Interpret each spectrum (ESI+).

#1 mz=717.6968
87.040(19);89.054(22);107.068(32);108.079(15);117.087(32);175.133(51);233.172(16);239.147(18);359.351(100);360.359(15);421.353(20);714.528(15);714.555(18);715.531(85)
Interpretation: Tentative composition C44H93O6+. Another ion of the same compound would help confirm this. Elutes at 6.1 min.

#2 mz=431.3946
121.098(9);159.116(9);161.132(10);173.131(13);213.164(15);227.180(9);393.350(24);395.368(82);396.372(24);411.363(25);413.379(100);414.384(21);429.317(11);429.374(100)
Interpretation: By mass alone: 161.132 C12H17+, 159.116 C12H15+. Elutes at 6.2 min.

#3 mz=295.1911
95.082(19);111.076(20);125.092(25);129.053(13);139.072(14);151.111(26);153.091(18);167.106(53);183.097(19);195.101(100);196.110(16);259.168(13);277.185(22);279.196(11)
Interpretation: Tentative composition C17H27O4+. Estimated probability 0.86. Elutes at 6.6 min.
Annotated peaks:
259.168 C17H23O2+
195.101 C11H15O3+
167.106 C10H15O2+
153.091 C9H13O2+
151.111 C10H15O+
129.053 C6H9O3+

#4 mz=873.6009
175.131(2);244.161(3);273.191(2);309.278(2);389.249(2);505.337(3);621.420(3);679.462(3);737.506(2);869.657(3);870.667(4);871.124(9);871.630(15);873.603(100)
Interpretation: No confident match or formula. Elutes at 6.8 min.

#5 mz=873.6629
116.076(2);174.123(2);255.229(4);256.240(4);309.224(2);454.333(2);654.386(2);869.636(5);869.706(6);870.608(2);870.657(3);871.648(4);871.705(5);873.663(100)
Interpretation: No confident match or formula. Elutes at 7.2 min.

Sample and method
Source: Homo sapiens
Acquired on: maXis
Study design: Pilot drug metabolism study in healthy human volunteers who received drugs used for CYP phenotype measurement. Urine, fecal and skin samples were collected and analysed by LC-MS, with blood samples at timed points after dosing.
Sample metadata: material: skin; clinical group: healthy
Project: DrugMetabolism
Keywords: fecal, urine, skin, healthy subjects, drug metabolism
